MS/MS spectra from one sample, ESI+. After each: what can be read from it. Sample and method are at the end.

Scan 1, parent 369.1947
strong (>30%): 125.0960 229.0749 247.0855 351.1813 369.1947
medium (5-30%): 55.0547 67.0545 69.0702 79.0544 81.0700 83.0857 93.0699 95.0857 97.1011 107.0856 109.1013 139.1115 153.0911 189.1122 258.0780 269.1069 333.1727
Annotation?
By mass alone: 109.1013 C8H13+, 107.0856 C8H11+, 97.1011 C7H13+, 95.0857 C7H11+, 93.0699 C7H9+, 83.0857 C6H11+, 81.0700 C6H9+, 79.0544 C6H7+, 69.0702 C5H9+, 67.0545 C5H7+, 55.0547 C4H7+. Ranked ion formulas (unconfirmed): C17H29N4O3S+ (88% of fragment height); C16H35O5P2+ (93% of fragment height). It comes off at 4.4 min.

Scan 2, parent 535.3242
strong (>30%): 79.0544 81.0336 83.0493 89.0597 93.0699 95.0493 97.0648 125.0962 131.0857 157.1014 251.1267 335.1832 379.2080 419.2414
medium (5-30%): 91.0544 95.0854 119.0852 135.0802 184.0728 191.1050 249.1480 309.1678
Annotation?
By mass alone: 157.1014 C12H13+, 131.0857 C10H11+, 125.0962 C8H13O+, 119.0852 C9H11+, 97.0648 C6H9O+, 95.0854 C7H11+, 95.0493 C6H7O+, 93.0699 C7H9+, 91.0544 C7H7+, 89.0597 C4H9O2+, 83.0493 C5H7O+, 81.0336 C5H5O+, 79.0544 C6H7+. Possible markers: 91.0544 (benzyl or tropylium), 89.0597 (polyethylene glycol unit). Ranked ion formulas (unconfirmed): C28H48NaO8+ (100% of fragment height). It comes off at 4.4 min.

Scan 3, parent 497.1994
strong (>30%): 95.0492 [C6H7O+] 117.0699 [C9H9+] 175.1118 [C12H15O+] 377.1571 [C18H26NaO7+] 437.1786 [C20H30NaO9+ (C2H4O2 lost)] 497.1981 [precursor]
medium (5-30%): 91.0542 [C7H7+] 93.0700 [C7H9+] 105.0700 [C8H9+] 119.0853 [C9H11+] 121.0646 [C8H9O+] 129.0698 [C10H9+] 131.0856 [C10H11+] 133.1012 [C10H13+] 147.0803 [C10H11O+] 157.1013 [C12H13+] 197.0937 [C12H14NaO+] 235.1320 [C14H19O3+] 257.1153 [C14H18NaO3+] 317.1358 [C16H22NaO5+] 378.1593 438.1823
Best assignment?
Likely formula C22H34O11 ([M+Na]+, ion C22H34NaO11+). Confidence 0.81. It comes off at 4.5 min.

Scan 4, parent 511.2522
strong (>30%): 511.2504 [precursor]
medium (5-30%): 79.0545 [C6H7+] 81.0336 [C5H5O+] 81.0700 [C6H9+] 83.0491 [C5H7O+] 89.0599 [C4H9O2+] 91.0544 [C7H7+] 95.0492 [C6H7O+] 107.0493 [C7H7O+] 107.0853 [C8H11+] 125.0961 [C8H13O+] 133.0858 [C6H13O3+] 137.0600 [C8H9O2+] 211.0947 [C9H16NaO4+] 267.1208 [C12H20NaO5+] 323.1469 [C15H24NaO6+]
weak (<5%): 93.0702 [C7H9+] 99.0444 [C5H7O2+] 167.0711 [C9H11O3+] 189.1121 [C9H17O4+] 213.0849 470.6914
What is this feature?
Ion formula probably C24H40NaO10+. A better scan would help confirm this. Confidence 0.81. It comes off at 4.5 min.

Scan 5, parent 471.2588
strong (>30%): 67.0546 [C5H7+] 97.1012 [C7H13+] 102.0914 107.0856 [C8H11+] 111.0440 [C6H7O2+] 121.1014 [C9H13+] 125.0961 [C8H13O+] 135.1169 [C10H15+] 145.1014 [C11H13+] 163.1118 [C11H15O+] 181.1220 [C11H17O2+] 189.1124 [C9H17O4+] 191.1068 [C12H15O2+] 227.1279 [C12H19O4+] 471.2569 [precursor]
medium (5-30%): 55.0548 [C4H7+] 79.0545 [C6H7+] 81.0701 [C6H9+] 83.0855 [C6H11+] 93.0700 [C7H9+] 153.1271 [C10H17O+] 173.0959 [C12H13O+]
What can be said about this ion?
Ion formula probably C24H39O9+. Confidence 0.88. It comes off at 4.5 min.

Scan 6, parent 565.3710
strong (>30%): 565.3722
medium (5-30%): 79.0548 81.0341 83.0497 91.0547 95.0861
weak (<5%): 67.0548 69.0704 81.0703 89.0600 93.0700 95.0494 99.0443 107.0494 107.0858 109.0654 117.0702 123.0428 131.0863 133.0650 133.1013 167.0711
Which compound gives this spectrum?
By mass alone: 167.0711 C9H11O3+, 133.1013 C10H13+, 131.0863 C10H11+, 117.0702 C9H9+, 109.0654 C7H9O+, 107.0858 C8H11+, 107.0494 C7H7O+, 99.0443 C5H7O2+, 95.0861 C7H11+, 95.0494 C6H7O+, 93.0700 C7H9+, 91.0547 C7H7+, 89.0600 C4H9O2+, 83.0497 C5H7O+, 81.0703 C6H9+, 81.0341 C5H5O+, 79.0548 C6H7+, 69.0704 C5H9+, 67.0548 C5H7+. Possible markers: 91.0547 (benzyl or tropylium), 89.0600 (polyethylene glycol unit). Ranked ion formulas (unconfirmed): C32H53O8+ (96% of fragment height). It comes off at 4.5 min.

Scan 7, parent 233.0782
strong (>30%): 233.0787 [precursor]
medium (5-30%): 81.0699 [C6H9+] 95.0856 [C7H11+] 105.0699 [C8H9+] 119.0857 [C9H11+] 145.1011 147.1167 159.1168 175.1121 215.1432
weak (<5%): 71.0494 [C4H7O+] 93.0698 [C7H9+] 105.0335 [C7H5O+] 109.0647 [C7H9O+] 121.1013 [C9H13+] 131.0858 [C10H11+] 133.1009 135.0806 [C9H11O+ (C2H3NaO3 lost)] 147.0805 [C10H11O+ (CH3NaO3 lost)] 173.0963 173.1326 187.1478
Which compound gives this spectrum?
Ion formula probably C11H14NaO4+. Confidence 0.59. It comes off at 4.5 min.

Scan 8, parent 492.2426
strong (>30%): 95.0492 [C6H7O+] 117.0699 [C9H9+] 131.0856 [C10H11+] 133.1012 [C10H13+] 175.1119 [C12H15O+]
medium (5-30%): 79.0544 [C6H7+] 81.0701 [C6H9+] 83.0492 [C5H7O+] 91.0543 [C7H7+] 93.0701 [C7H9+] 105.0699 [C8H9+] 119.0858 [C9H11+] 121.0649 [C8H9O+] 129.0698 [C10H9+] 147.0806 [C10H11O+] 147.1167 [C11H15+] 157.1013 [C12H13+] 176.1155 235.1331 [C14H19O3+] 295.1530 [C16H23O5+]
weak (<5%): 118.0733 355.1758
What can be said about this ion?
Likely formula C22H34O11 ([M+NH4]+, ion C22H38NO11+). Confidence 0.89. It comes off at 4.5 min.

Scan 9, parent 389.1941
strong (>30%): 233.1150 [C12H18NaO3+] 389.1918 [precursor]
medium (5-30%): 81.0700 [C6H9+] 95.0855 [C7H11+] 105.0337 [C7H5O+] 105.0700 [C8H9+] 107.0859 [C8H11+] 121.0649 [C8H9O+] 149.0957 [C10H13O+] 175.0732 [C9H12NaO2+] 226.0676
weak (<5%): 55.0548 [C4H7+] 95.0492 [C6H7O+] 97.0647 [C6H9O+] 109.1014 [C8H13+] 119.0864 [C9H11+] 123.0805 [C8H11O+] 125.0962 [C8H13O+] 133.1012 [C10H13+] 135.0813 [C9H11O+] 139.1119 [C9H15O+] 149.0594 [C9H9O2+]
Identity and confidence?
Ion formula probably C20H30NaO6+. A better scan would help confirm this. Confidence 0.78. It comes off at 4.5 min.

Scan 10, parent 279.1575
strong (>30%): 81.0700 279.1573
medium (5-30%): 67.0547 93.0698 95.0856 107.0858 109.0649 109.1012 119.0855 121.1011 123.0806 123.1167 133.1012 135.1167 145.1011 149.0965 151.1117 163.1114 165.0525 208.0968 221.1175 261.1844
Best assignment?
Ranked ion formulas (unconfirmed): C16H23O4+ (87% of fragment height). If C16H23O4+: fragment formulas: 221.1175 C13H17O3+, 163.1114 C11H15O+, 151.1117 C10H15O+, 149.0965 C10H13O+, 145.1011 C11H13+, 135.1167 C10H15+, 133.1012 C10H13+, 123.1167 C9H15+, 123.0806 C8H11O+, 121.1011 C9H13+, 119.0855 C9H11+, 109.1012 C8H13+, 109.0649 C7H9O+, 107.0858 C8H11+, 95.0856 C7H11+, 93.0698 C7H9+, 81.0700 C6H9+, 67.0547 C5H7+. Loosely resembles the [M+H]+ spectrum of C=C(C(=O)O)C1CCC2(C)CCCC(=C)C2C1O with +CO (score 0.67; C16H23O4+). It comes off at 4.5 min.

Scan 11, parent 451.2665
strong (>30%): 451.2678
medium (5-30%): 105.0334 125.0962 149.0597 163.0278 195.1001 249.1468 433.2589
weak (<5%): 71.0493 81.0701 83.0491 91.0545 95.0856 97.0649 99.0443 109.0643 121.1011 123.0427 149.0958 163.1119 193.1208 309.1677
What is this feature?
By mass alone: 163.1119 C11H15O+, 125.0962 C8H13O+, 121.1011 C9H13+, 99.0443 C5H7O2+, 97.0649 C6H9O+, 95.0856 C7H11+, 91.0545 C7H7+, 81.0701 C6H9+, 71.0493 C4H7O+. Possible markers: 91.0545 (benzyl or tropylium). It comes off at 4.5 min.

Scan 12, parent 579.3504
strong (>30%): 579.3514 [precursor]
medium (5-30%): 55.0548 [C4H7+] 67.0545 [C5H7+] 79.0544 [C6H7+] 81.0338 [C5H5O+] 81.0698 [C6H9+] 83.0495 [C5H7O+] 89.0598 93.0700 [C7H9+] 95.0490 [C6H7O+] 105.0700 [C8H9+] 119.0856 [C9H11+] 131.0856 [C10H11+] 191.1050 363.2146 437.2499 463.2664 521.3080
weak (<5%): 97.0649 [C6H9O+] 125.0589 [C7H9O2+] 337.1983 379.2092
Best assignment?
Ion formula probably C32H51O9+. A better scan would help confirm this. Confidence 0.81. It comes off at 4.5 min.

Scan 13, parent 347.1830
strong (>30%): 347.1835 [precursor]
medium (5-30%): 105.0333 [C7H5O+] 233.0788 [C11H14NaO4+]
weak (<5%): 69.0702 [C5H9+] 81.0699 [C6H9+] 93.0699 [C7H9+] 99.0440 [C5H7O2+] 105.0699 [C8H9+] 107.0855 [C8H11+] 109.1016 [C8H13+] 111.0808 [C7H11O+] 121.0651 [C8H9O+] 121.1014 [C9H13+] 135.0805 [C9H11O+] 147.0801 [C10H11O+] 147.1172 [C11H15+] 149.0599 [C9H9O2+] 159.0804 [C11H11O+] 159.1168 [C12H15+] 163.0754 [C10H11O2+] 175.1127 [C12H15O+] 249.1092 [C12H18NaO4+ (C6H10O lost)]
What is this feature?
Ion formula probably C18H28NaO5+. A better scan would help confirm this. Confidence 0.73. It comes off at 4.5 min.

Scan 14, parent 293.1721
strong (>30%): 93.0699 [C7H9+] 123.0417 [C5H8NaO2+] 293.1725 [precursor]
medium (5-30%): 67.0546 [C5H7+] 69.0702 [C5H9+] 81.0701 [C6H9+] 91.0542 [C7H7+] 95.0491 [C6H7O+] 95.0855 [C7H11+] 107.0854 [C8H11+] 111.0806 [C7H11O+] 119.0855 [C9H11+] 121.1011 [C9H13+] 123.0804 [C8H11O+] 133.1011 [C10H13+] 149.0961 [C10H13O+] 151.1118 [C10H15O+] 163.1118 [C11H15O+] 177.0891 [C9H14NaO2+] 183.0996 [C8H16NaO3+] 235.1311 [C12H20NaO3+ (C3H6O lost)] 275.2006
Best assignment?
Ion formula probably C15H26NaO4+. Possibly formed in the source. Confidence 0.76. It comes off at 4.5 min.

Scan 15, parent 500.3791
strong (>30%): 59.0496 [C3H7O+] 117.0910 [C6H13O2+]
medium (5-30%): 57.0340 [C3H5O+] 175.1329 [C9H19O3+]
weak (<5%): 115.0754 233.1746
Best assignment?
Likely PPG (8), CC(O)COC(C)COC(C)COC(C)COC(C)COC(C)COC(C)COC(C)CO (C24H50O9, [M+NH4]+). Confidence 0.72. It comes off at 4.6 min.
Structure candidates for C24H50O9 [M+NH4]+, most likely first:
- PPG (8), CC(O)COC(C)COC(C)COC(C)COC(C)COC(C)COC(C)COC(C)CO, p=72%
- CC(O)COC(C)COC(C)COC(C)COCC(C)OCC(C)OCC(C)OCC(C)O, p=6%
- not listed, p=22%

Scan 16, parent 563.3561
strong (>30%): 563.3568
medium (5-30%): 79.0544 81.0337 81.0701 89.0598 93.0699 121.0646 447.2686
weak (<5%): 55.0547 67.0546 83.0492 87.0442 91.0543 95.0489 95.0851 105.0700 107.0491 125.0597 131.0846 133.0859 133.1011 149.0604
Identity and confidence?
By mass alone: 133.1011 C10H13+, 125.0597 C7H9O2+, 105.0700 C8H9+, 95.0851 C7H11+, 93.0699 C7H9+, 91.0543 C7H7+, 89.0598 C4H9O2+, 87.0442 C4H7O2+, 83.0492 C5H7O+, 81.0701 C6H9+, 81.0337 C5H5O+, 79.0544 C6H7+, 67.0546 C5H7+, 55.0547 C4H7+. Possible markers: 91.0543 (benzyl or tropylium), 89.0598 (polyethylene glycol unit). It comes off at 4.6 min.

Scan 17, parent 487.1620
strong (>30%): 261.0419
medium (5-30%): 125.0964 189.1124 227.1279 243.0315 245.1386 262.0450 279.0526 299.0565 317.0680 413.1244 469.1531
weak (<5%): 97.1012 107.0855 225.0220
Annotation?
Mass differences fit H2O to 469.1531. By mass alone: 125.0964 C8H13O+. It comes off at 4.6 min.

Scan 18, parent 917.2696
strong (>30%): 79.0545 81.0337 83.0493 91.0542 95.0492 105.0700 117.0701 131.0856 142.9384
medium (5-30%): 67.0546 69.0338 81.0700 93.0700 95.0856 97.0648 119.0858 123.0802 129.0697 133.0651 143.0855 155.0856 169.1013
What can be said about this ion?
By mass alone: 169.1013 C13H13+, 155.0856 C12H11+, 143.0855 C11H11+, 131.0856 C10H11+, 129.0697 C10H9+, 119.0858 C9H11+, 117.0701 C9H9+, 105.0700 C8H9+, 97.0648 C6H9O+, 95.0856 C7H11+, 95.0492 C6H7O+, 93.0700 C7H9+, 91.0542 C7H7+, 83.0493 C5H7O+, 81.0700 C6H9+, 81.0337 C5H5O+, 79.0545 C6H7+, 69.0338 C4H5O+, 67.0546 C5H7+. Possible markers: 91.0542 (benzyl or tropylium). It comes off at 4.6 min.

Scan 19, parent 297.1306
strong (>30%): 95.0856 [C7H11+] 155.1068 [C9H15O2+] 237.1097 [C11H18NaO4+ (C2H4O2 lost)] 297.1308 [precursor]
medium (5-30%): 67.0545 [C5H7+] 69.0703 [C5H9+] 81.0699 [C6H9+] 93.0699 [C7H9+] 107.0856 [C8H11+] 109.1011 [C8H13+] 111.0804 [C7H11O+] 113.0962 [C7H13O+] 119.0853 [C9H11+] 125.0962 [C8H13O+] 137.0958 [C9H13O+] 143.0016 153.0909 [C9H13O2+] 161.0118 215.1281 [C11H19O4+ (C2H3NaO2 lost)] 229.0753 269.1064 287.1151
What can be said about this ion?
Ion formula probably C13H22NaO6+. The call may need more than this one scan. Confidence 0.55. It comes off at 4.6 min.

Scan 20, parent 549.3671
strong (>30%): 549.3669 [precursor]
medium (5-30%): 83.0495 [C5H7O+] 86.0967 [C5H12N+] 104.1071 [C5H14NO+] 184.0734 [C5H15NO4P+]
weak (<5%): 55.0548 [C4H7+] 79.0541 [C6H7+] 81.0339 [C5H5O+] 81.0701 [C6H9+] 89.0598 91.0542 [C7H7+] 93.0701 [C7H9+] 95.0494 [C6H7O+] 95.0856 [C7H11+] 105.1103 109.0644 [C7H9O+] 121.0653 [C8H9O+] 121.1013 [C9H13+] 131.0855 [C10H11+] 137.0600 [C8H9O2+] 165.0899 333.1667
What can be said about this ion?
A weak lead: LPC 19:3, C27H50NO7P, [M+NH4]+. Confidence 0.65. It comes off at 4.6 min.

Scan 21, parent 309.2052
strong (>30%): 59.0496 [C3H7O+] 81.0700 [C6H9+] 93.0700 [C7H9+] 95.0856 [C7H11+] 99.0804 [C6H11O+] 107.0856 [C8H11+] 109.1015 [C8H13+] 123.0804 [C8H11O+] 173.0119 273.1836 [C18H25O2+ (2 H2O lost)] 291.1946 [C18H27O3+ (H2O lost)] 309.2045 [precursor]
medium (5-30%): 67.0546 [C5H7+] 69.0702 [C5H9+] 71.0858 [C5H11+] 83.0493 [C5H7O+] 95.0493 [C6H7O+] 109.0648 [C7H9O+] 125.0964 [C8H13O+] 137.0964 [C9H13O+] 193.1219 [C12H17O2+] 210.9694
What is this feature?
A weak lead: FA 18:4;O2, C18H28O4, [M+H]+. Confidence 0.55. It comes off at 4.6 min.

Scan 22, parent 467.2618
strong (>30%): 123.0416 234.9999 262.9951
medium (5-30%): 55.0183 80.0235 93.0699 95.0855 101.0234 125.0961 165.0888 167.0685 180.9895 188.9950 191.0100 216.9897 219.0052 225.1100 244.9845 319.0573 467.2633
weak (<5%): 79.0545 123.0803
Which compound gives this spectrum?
By mass alone: 101.0234 C4H5O3+, 95.0855 C7H11+, 93.0699 C7H9+, 80.0235 C3H2N3+, 55.0183 C3H3O+. It comes off at 4.6 min.

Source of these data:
Mass spectrometer: Q Exactive
Run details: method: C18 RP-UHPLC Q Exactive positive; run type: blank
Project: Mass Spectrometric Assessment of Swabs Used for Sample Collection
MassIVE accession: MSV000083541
